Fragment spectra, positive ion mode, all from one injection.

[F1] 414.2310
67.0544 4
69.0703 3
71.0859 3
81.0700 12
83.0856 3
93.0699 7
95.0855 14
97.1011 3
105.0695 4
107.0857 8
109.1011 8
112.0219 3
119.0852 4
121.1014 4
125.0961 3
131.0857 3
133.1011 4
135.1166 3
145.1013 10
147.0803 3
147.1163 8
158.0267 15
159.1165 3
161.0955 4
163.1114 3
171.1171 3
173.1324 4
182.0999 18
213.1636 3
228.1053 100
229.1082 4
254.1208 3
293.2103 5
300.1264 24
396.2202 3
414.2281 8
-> Ranked ion formulas (unconfirmed): C21H36NO5S+, score 0.87. Top candidate: [M+H]+ of C21H35NO5S. Assuming C21H36NO5S+: peaks explained: 300.1264 C14H22NO4S+, 293.2103 C18H29O3+, 228.1053 C11H18NO2S+, 182.0999 C10H16NS+, 161.0955 C11H13O+, 158.0267 C6H8NO2S+, 147.1163 C11H15+, 145.1013 C11H13+, 133.1011 C10H13+, 109.1011 C8H13+, 107.0857 C8H11+, 95.0855 C7H11+, 93.0699 C7H9+, 81.0700 C6H9+, 67.0544 C5H7+. Retention 277 s.

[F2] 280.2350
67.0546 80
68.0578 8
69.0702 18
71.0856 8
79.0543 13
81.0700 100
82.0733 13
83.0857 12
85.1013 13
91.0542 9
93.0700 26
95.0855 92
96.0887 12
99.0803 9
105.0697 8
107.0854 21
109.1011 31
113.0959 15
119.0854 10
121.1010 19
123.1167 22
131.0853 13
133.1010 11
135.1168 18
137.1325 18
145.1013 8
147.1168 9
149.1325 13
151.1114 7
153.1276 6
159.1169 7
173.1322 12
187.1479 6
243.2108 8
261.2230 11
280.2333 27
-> Composition C18H31O2+; not identified further. The selected precursor is its M+1 isotope peak. Estimated probability 0.95. Retention 276 s.

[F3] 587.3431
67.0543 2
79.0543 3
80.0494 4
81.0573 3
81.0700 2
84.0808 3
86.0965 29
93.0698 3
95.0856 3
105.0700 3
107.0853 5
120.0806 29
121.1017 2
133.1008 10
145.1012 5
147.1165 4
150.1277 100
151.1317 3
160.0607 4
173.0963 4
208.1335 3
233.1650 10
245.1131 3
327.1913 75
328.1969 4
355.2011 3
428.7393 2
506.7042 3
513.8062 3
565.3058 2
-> Likely formula C31H46N4O7 ([M+H]+, ion C31H47N4O7+). Estimated probability 0.82. Retention 274 s.
Peak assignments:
  80.0494 = C5H6N+
  86.0965 = C5H12N+
  107.0853 = C8H11+
  120.0806 = C8H10N+
  133.1008 = C10H13+
  145.1012 = C11H13+
  147.1165 = C11H15+
  150.1277 = C10H16N+
  173.0963 = C12H13O+
  233.1650 = C14H21N2O+
  327.1913 = C16H27N2O5+

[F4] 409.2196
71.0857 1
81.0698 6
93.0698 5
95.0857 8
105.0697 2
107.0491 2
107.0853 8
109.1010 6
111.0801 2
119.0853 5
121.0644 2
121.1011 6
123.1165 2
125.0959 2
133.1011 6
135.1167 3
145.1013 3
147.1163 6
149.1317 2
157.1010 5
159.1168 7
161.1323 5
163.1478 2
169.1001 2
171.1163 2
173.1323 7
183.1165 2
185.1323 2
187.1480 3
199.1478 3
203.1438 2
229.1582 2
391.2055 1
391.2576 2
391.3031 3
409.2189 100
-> By mass alone: 173.1323 C13H17+, 171.1163 C13H15+, 163.1478 C12H19+, 161.1323 C12H17+, 159.1168 C12H15+, 157.1010 C12H13+, 149.1317 C11H17+, 147.1163 C11H15+, 145.1013 C11H13+, 135.1167 C10H15+, 133.1011 C10H13+, 125.0959 C8H13O+, 123.1165 C9H15+, 121.1011 C9H13+, 119.0853 C9H11+, 111.0801 C7H11O+, 109.1010 C8H13+, 107.0853 C8H11+, 107.0491 C7H7O+, 105.0697 C8H9+, 95.0857 C7H11+, 93.0698 C7H9+, 81.0698 C6H9+, 71.0857 C5H11+. Ranked ion formulas (unconfirmed): C20H34NaO7+, score 0.44. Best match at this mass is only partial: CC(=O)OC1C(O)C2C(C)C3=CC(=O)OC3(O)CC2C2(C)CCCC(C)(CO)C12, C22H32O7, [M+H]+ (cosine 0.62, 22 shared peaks). Retention 278 s.

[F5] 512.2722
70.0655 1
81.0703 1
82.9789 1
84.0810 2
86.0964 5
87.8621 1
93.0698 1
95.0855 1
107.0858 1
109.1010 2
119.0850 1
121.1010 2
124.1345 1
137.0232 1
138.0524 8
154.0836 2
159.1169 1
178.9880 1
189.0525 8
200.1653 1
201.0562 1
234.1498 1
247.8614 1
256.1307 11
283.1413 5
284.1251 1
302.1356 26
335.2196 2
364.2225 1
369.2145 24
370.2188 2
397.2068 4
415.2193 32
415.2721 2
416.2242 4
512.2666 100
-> By mass alone: 109.1010 C8H13+, 86.0964 C5H12N+, 84.0810 C5H10N+. Possible markers: 86.0964 (leucine or isoleucine immonium). Retention 272 s.

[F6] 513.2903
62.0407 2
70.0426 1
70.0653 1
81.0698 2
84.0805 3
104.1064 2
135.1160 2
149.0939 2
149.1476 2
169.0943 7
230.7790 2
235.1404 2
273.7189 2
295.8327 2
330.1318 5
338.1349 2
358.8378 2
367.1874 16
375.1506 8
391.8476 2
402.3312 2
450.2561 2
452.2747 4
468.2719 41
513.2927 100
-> Ion formula probably C27H42N2NaO6+. This ion alone may not settle the call. Estimated probability 0.66. Retention 278 s.
Peak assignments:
  84.0805 = C5H10N+
  104.1064 = C5H14NO+
  135.1160 = C10H15+
  149.0939 = C8H14NaO+
  169.0943 = C6H14N2NaO2+
  330.1318 = C16H21NNaO5+
  338.1349 = C18H21NNaO4+
  468.2719 = C26H39NNaO5+
  513.2927 = C27H42N2NaO6+ precursor

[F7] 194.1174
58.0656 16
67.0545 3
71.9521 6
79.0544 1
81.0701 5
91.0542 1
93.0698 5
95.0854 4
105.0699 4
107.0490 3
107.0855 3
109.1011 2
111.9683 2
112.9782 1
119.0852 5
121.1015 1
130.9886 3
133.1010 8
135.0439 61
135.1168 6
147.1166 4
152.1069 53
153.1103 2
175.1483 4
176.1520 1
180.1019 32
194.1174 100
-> Ion formula probably C11H16NO2+. Estimated probability 0.74. Retention 277 s.
Peak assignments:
  58.0656 = C3H8N+
  67.0545 = C5H7+
  81.0701 = C6H9+
  93.0698 = C7H9+
  95.0854 = C7H11+
  105.0699 = C8H9+
  107.0490 = C7H7O+
  107.0855 = C8H11+
  119.0852 = C9H11+
  133.1010 = C10H13+
  135.0439 = C8H7O2+
  135.1168 = C10H15+
  152.1069 = C9H14NO+
  180.1019 = C10H14NO2+
  194.1174 = C11H16NO2+ precursor

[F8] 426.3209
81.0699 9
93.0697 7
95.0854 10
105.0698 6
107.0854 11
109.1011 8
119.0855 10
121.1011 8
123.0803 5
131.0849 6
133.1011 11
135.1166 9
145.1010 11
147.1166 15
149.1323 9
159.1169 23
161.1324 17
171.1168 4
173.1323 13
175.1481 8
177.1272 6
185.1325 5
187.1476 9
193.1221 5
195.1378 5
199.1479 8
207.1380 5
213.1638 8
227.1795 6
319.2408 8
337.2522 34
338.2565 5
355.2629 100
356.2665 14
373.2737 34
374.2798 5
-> Likely Muricholic acid, CC(CCC(=O)O)C1CCC2C3C(O)C(O)C4CC(O)CCC4(C)C3CCC12C (C24H40O5, [M+NH4]+). Likely class: Steroids and steroid derivatives. Estimated probability 0.73. Retention 273 s.
Chance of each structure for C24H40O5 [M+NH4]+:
  Muricholic acid, CC(CCC(=O)O)C1CCC2C3C(O)C(O)C4CC(O)CCC4(C)C3CCC12C, p=0.73
  CC(CCC(=O)O)C1CCC2C3C(O)CC4CC(O)CCC4(C)C3C(O)CC12C, p=0.05
  other, p=0.22
Peak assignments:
  81.0699 = C6H9+
  93.0697 = C7H9+
  95.0854 = C7H11+
  105.0698 = C8H9+
  107.0854 = C8H11+
  109.1011 = C8H13+
  119.0855 = C9H11+
  121.1011 = C9H13+
  123.0803 = C8H11O+
  131.0849 = C10H11+
  133.1011 = C10H13+
  135.1166 = C10H15+
  145.1010 = C11H13+
  147.1166 = C11H15+
  149.1323 = C11H17+
  159.1169 = C12H15+
  161.1324 = C12H17+
  171.1168 = C13H15+
  173.1323 = C13H17+
  175.1481 = C13H19+
  177.1272 = C12H17O+
  185.1325 = C14H17+
  187.1476 = C14H19+
  193.1221 = C12H17O2+
  195.1378 = C12H19O2+
  199.1479 = C15H19+
  207.1380 = C13H19O2+
  213.1638 = C16H21+
  227.1795 = C17H23+
  337.2522 = C24H33O+
  355.2629 = C24H35O2+
  373.2737 = C24H37O3+

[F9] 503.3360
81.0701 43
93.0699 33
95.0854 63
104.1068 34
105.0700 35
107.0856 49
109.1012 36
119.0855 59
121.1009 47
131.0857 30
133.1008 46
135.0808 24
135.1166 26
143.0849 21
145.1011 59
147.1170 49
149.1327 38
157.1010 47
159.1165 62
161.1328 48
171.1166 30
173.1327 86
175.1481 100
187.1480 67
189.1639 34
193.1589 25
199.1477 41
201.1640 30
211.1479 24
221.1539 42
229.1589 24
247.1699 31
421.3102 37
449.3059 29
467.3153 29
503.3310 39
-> Tentatively ilexgeninA, CC1CCC2(C(=O)O)CCC3(C)C(=CCC4C5(C)CCC(O)C(C)(C(=O)O)C5CCC43C)C2C1(C)O or a related isomer (C30H46O6, [M+H]+). Estimated probability 0.55. Retention 279 s.
Peak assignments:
  81.0701 = C6H9+
  93.0699 = C7H9+
  95.0854 = C7H11+
  105.0700 = C8H9+
  107.0856 = C8H11+
  109.1012 = C8H13+
  119.0855 = C9H11+
  121.1009 = C9H13+
  131.0857 = C10H11+
  133.1008 = C10H13+
  135.0808 = C9H11O+
  135.1166 = C10H15+
  143.0849 = C11H11+
  145.1011 = C11H13+
  147.1170 = C11H15+
  149.1327 = C11H17+
  157.1010 = C12H13+
  159.1165 = C12H15+
  161.1328 = C12H17+
  171.1166 = C13H15+
  173.1327 = C13H17+
  175.1481 = C13H19+
  187.1480 = C14H19+
  189.1639 = C14H21+
  193.1589 = C13H21O+
  199.1477 = C15H19+
  201.1640 = C15H21+
  211.1479 = C16H19+
  221.1539 = C14H21O2+
  229.1589 = C16H21O+
  247.1699 = C16H23O2+
  421.3102 = C29H41O2+
  449.3059 = C30H41O3+
  467.3153 = C30H43O4+
  503.3310 = C30H47O6+ precursor

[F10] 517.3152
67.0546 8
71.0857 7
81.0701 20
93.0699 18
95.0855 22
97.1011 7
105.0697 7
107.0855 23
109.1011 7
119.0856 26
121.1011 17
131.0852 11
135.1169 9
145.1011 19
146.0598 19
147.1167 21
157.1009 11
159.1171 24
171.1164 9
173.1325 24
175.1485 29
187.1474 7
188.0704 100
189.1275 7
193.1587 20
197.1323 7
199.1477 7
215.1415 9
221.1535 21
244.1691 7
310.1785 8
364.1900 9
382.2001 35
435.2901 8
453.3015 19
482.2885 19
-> Ion formula probably C30H45O7+. This scan alone may not settle the call. Estimated probability 0.69. Retention 274 s.
Peak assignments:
  67.0546 = C5H7+
  71.0857 = C5H11+
  81.0701 = C6H9+
  93.0699 = C7H9+
  95.0855 = C7H11+
  97.1011 = C7H13+
  105.0697 = C8H9+
  107.0855 = C8H11+
  109.1011 = C8H13+
  119.0856 = C9H11+
  121.1011 = C9H13+
  131.0852 = C10H11+
  135.1169 = C10H15+
  145.1011 = C11H13+
  147.1167 = C11H15+
  157.1009 = C12H13+
  159.1171 = C12H15+
  171.1164 = C13H15+
  173.1325 = C13H17+
  175.1485 = C13H19+
  187.1474 = C14H19+
  189.1275 = C13H17O+
  193.1587 = C13H21O+
  197.1323 = C15H17+
  199.1477 = C15H19+
  221.1535 = C14H21O2+
  382.2001 = C20H30O7+•
  435.2901 = C29H39O3+
  453.3015 = C29H41O4+

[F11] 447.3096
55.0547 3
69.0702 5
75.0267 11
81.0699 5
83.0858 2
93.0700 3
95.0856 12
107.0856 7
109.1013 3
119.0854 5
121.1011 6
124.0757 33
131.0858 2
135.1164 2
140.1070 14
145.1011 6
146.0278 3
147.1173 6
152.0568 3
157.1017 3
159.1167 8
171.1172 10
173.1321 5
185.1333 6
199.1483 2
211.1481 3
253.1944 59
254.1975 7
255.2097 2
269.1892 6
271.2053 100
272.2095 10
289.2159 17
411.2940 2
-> Likely formula C27H42O5 ([M+H]+, ion C27H43O5+). Estimated probability 0.82. Retention 280 s.
Peak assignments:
  69.0702 = C5H9+
  81.0699 = C6H9+
  95.0856 = C7H11+
  107.0856 = C8H11+
  119.0854 = C9H11+
  121.1011 = C9H13+
  145.1011 = C11H13+
  147.1173 = C11H15+
  159.1167 = C12H15+
  171.1172 = C13H15+
  173.1321 = C13H17+
  185.1333 = C14H17+
  253.1944 = C19H25+
  269.1892 = C19H25O+
  271.2053 = C19H27O+
  289.2159 = C19H29O2+

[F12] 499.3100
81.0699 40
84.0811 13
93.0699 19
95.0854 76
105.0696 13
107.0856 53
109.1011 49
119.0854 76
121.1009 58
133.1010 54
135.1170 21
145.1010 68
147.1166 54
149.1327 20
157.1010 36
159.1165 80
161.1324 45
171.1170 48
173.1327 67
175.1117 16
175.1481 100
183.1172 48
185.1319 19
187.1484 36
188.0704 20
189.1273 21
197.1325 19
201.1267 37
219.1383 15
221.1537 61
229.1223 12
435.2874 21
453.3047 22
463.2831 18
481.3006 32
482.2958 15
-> Mass differences fit H2O to 481.3006, CH2O2 to 453.3047. By mass alone: 173.1327 C13H17+, 171.1170 C13H15+, 161.1324 C12H17+, 159.1165 C12H15+, 157.1010 C12H13+, 149.1327 C11H17+, 147.1166 C11H15+, 145.1010 C11H13+, 135.1170 C10H15+, 133.1010 C10H13+, 121.1009 C9H13+, 119.0854 C9H11+, 109.1011 C8H13+, 107.0856 C8H11+, 105.0696 C8H9+, 95.0854 C7H11+, 93.0699 C7H9+, 84.0811 C5H10N+, 81.0699 C6H9+. Retention 274 s.

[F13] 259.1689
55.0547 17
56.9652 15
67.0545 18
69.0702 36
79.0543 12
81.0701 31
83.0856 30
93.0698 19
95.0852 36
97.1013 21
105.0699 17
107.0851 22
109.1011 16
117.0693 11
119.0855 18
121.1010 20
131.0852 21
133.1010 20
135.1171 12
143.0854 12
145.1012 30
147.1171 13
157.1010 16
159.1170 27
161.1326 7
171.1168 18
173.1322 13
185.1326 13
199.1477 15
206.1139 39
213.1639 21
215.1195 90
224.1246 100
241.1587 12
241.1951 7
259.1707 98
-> Mass differences fit H2O to 241.1587, CH2O2 to 213.1639, C2H4O2 to 199.1477. By mass alone: 173.1322 C13H17+, 171.1168 C13H15+, 161.1326 C12H17+, 159.1170 C12H15+, 157.1010 C12H13+, 147.1171 C11H15+, 145.1012 C11H13+, 143.0854 C11H11+, 135.1171 C10H15+, 133.1010 C10H13+, 131.0852 C10H11+, 121.1010 C9H13+, 119.0855 C9H11+, 117.0693 C9H9+, 109.1011 C8H13+, 107.0851 C8H11+, 105.0699 C8H9+, 97.1013 C7H13+, 95.0852 C7H11+, 93.0698 C7H9+, 83.0856 C6H11+, 81.0701 C6H9+, 79.0543 C6H7+, 69.0702 C5H9+, 67.0545 C5H7+, 55.0547 C4H7+. Retention 282 s.

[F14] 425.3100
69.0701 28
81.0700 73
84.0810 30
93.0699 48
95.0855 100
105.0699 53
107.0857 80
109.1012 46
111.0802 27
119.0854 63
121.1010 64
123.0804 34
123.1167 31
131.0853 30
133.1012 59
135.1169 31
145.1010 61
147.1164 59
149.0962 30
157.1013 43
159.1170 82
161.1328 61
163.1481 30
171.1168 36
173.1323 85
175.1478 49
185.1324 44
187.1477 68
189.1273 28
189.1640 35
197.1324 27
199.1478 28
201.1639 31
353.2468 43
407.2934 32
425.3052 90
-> Ion formula probably C24H42NO5+. The selected precursor is its M+1 isotope peak. Estimated probability 0.77. Retention 278 s.

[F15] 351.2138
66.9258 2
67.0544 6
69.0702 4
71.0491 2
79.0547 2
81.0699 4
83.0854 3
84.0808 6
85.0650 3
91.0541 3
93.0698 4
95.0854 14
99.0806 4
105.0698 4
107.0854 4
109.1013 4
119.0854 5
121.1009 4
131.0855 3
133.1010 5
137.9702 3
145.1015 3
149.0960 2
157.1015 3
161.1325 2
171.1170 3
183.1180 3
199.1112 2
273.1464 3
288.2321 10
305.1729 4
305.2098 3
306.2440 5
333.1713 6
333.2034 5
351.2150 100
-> Mass differences fit H2O to 333.2034, C2H6O to 305.1729. By mass alone: 171.1170 C13H15+, 161.1325 C12H17+, 157.1015 C12H13+, 149.0960 C10H13O+, 145.1015 C11H13+, 133.1010 C10H13+, 131.0855 C10H11+, 121.1009 C9H13+, 119.0854 C9H11+, 109.1013 C8H13+, 107.0854 C8H11+, 105.0698 C8H9+, 99.0806 C6H11O+, 95.0854 C7H11+, 93.0698 C7H9+, 91.0541 C7H7+, 85.0650 C5H9O+, 84.0808 C5H10N+, 83.0854 C6H11+, 81.0699 C6H9+, 79.0547 C6H7+, 71.0491 C4H7O+, 69.0702 C5H9+, 67.0544 C5H7+. Possible markers: 91.0541 (benzyl or tropylium), 84.0808 (lysine or pipecolate immonium). Retention 275 s.

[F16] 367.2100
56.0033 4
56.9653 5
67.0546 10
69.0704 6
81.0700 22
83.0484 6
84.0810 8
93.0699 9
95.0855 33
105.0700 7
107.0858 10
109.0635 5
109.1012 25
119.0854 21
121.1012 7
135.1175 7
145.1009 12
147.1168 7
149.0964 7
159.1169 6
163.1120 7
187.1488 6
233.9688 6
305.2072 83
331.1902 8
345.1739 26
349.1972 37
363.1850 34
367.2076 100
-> By mass alone: 163.1120 C11H15O+, 159.1169 C12H15+, 149.0964 C10H13O+, 147.1168 C11H15+, 145.1009 C11H13+, 121.1012 C9H13+, 119.0854 C9H11+, 109.1012 C8H13+, 107.0858 C8H11+, 105.0700 C8H9+, 95.0855 C7H11+, 93.0699 C7H9+, 84.0810 C5H10N+, 81.0700 C6H9+, 69.0704 C5H9+, 67.0546 C5H7+. Retention 281 s.

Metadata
Organism or sample type: Mus musculus
Instrument: Q Exactive
Preparation in this study: Stool extracted with methanol-water (1:1); LC-MS/MS on Q Exactive, C18 reverse phase column, positive mode, sulfa drug internal standards.
Sample metadata: time: post stress; material: stool; latitude and longitude as deposited: 42.06 N, 87.67 W; sleep: sleep deprivation; extract: methanol-water (1:1); treatment: MV; method: C18 reverse phase, positive mode, Q Exactive; strain: C57BL/6N
Project: ONR Primary - Stool
